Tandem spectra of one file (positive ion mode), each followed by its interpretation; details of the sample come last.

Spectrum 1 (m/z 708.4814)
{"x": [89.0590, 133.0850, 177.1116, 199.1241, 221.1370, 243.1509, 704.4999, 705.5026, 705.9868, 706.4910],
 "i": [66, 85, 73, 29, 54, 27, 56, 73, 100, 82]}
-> By mass alone: 89.0590 C4H9O2+. Often a marker: 89.0590 (polyethylene glycol unit); isomers are possible. RT 7.9 min.

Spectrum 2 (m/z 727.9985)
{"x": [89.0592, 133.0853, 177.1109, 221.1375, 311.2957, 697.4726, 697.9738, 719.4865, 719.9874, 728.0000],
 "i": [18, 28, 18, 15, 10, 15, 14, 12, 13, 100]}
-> By mass alone: 133.0853 C6H13O3+, 89.0592 C4H9O2+. Often a marker: 133.0853 (polyethylene glycol unit), 89.0592 (polyethylene glycol unit); isomers are possible. RT 7.9 min.

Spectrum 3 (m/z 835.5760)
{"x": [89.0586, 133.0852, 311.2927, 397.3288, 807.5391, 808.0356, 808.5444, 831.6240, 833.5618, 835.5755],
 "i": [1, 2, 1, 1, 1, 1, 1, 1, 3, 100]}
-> Ion formula probably C42H84NaO14+. Another ion of the same compound would help confirm this. RT 7.8 min.
Peak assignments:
- 89.0586 C4H9O2+
- 133.0852 C6H13O3+
- 311.2927 C20H39O2+
- 397.3288 C24H45O4+
- 807.5391 C40H80NaO14+ (loss of C2H4)
- 835.5755 C42H84NaO14+ precursor

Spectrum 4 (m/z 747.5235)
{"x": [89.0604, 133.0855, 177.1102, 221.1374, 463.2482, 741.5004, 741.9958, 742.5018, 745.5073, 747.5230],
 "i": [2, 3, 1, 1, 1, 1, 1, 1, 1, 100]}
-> Ion formula probably C38H76NaO12+. This scan alone may not settle the call. RT 7.9 min.

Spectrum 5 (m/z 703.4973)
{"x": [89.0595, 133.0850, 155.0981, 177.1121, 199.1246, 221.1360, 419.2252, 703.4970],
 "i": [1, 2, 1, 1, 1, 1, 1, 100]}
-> Ion C36H72NaO11+, likely [M+Na]+ of C36H72O11; structure open. Class: Fatty Acyls. This scan alone may not settle the call. RT 7.9 min.
Candidates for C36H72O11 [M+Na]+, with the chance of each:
- CCCCCCCCCCCCCCCCCC(=O)OCCOCCOCCOCCOCCOCCOCCOCCOCCO: 35%
- other: 65%
Peak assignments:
- 89.0595 C4H9O2+
- 133.0850 C6H13O3+
- 703.4970 C36H72NaO11+ precursor

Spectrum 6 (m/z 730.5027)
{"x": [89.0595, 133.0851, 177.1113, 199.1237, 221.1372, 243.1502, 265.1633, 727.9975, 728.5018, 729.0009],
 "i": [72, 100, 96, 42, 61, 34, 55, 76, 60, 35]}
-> By mass alone: 133.0851 C6H13O3+, 89.0595 C4H9O2+. Often a marker: 133.0851 (polyethylene glycol unit), 89.0595 (polyethylene glycol unit); isomers are possible. RT 7.9 min.

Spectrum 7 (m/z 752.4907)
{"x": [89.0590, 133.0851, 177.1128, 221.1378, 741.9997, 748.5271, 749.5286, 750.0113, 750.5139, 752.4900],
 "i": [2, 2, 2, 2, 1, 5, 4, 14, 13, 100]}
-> By mass alone: 133.0851 C6H13O3+, 89.0590 C4H9O2+. Often a marker: 133.0851 (polyethylene glycol unit); isomers are possible. RT 7.9 min.

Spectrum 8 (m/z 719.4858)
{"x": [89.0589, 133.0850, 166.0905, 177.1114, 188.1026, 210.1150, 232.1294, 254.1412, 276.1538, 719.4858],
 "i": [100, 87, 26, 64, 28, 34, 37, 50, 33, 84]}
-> By mass alone: 89.0589 C4H9O2+. Often a marker: 89.0589 (polyethylene glycol unit); isomers are possible. RT 7.9 min.

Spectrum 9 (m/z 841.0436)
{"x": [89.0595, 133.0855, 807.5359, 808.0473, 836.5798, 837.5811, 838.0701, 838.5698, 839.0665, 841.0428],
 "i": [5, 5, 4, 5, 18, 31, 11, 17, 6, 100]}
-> By mass alone: 133.0855 C6H13O3+, 89.0595 C4H9O2+. Often a marker: 133.0855 (polyethylene glycol unit); isomers are possible. RT 7.8 min.

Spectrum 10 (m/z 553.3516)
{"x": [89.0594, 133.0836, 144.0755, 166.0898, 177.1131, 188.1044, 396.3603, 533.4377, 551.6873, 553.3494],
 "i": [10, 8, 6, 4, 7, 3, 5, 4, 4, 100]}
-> Ion formula probably C32H50NaO6+. This scan alone may not settle the call. RT 7.8 min.

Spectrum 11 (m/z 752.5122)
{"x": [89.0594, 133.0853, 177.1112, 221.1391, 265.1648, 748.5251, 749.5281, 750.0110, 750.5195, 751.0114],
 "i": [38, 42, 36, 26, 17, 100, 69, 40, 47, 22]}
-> By mass alone: 133.0853 C6H13O3+, 89.0594 C4H9O2+. Often a marker: 133.0853 (polyethylene glycol unit), 89.0594 (polyethylene glycol unit); isomers are possible. RT 7.9 min.

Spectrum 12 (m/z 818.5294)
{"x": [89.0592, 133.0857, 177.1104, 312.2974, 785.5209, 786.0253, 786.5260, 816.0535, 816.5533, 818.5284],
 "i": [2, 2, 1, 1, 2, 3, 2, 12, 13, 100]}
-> Ion formula probably C46H77NO9P+. This scan alone may not settle the call. RT 7.9 min.

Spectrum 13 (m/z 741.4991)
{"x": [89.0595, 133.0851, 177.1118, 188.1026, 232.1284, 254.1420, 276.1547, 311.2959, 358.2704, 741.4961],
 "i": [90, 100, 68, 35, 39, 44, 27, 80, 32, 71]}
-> By mass alone: 133.0851 C6H13O3+, 89.0595 C4H9O2+. Often a marker: 133.0851 (polyethylene glycol unit), 89.0595 (polyethylene glycol unit); isomers are possible. RT 7.9 min.

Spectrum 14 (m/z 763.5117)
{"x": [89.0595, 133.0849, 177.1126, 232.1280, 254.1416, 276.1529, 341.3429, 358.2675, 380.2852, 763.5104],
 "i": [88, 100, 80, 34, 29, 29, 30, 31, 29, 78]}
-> By mass alone: 89.0595 C4H9O2+. Often a marker: 89.0595 (polyethylene glycol unit); isomers are possible. RT 7.9 min.

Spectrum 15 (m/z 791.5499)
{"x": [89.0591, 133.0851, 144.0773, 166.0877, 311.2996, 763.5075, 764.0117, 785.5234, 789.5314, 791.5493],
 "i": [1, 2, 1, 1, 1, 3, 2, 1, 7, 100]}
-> Ion formula probably C41H80N2O10P+. This scan alone may not settle the call. RT 7.9 min.
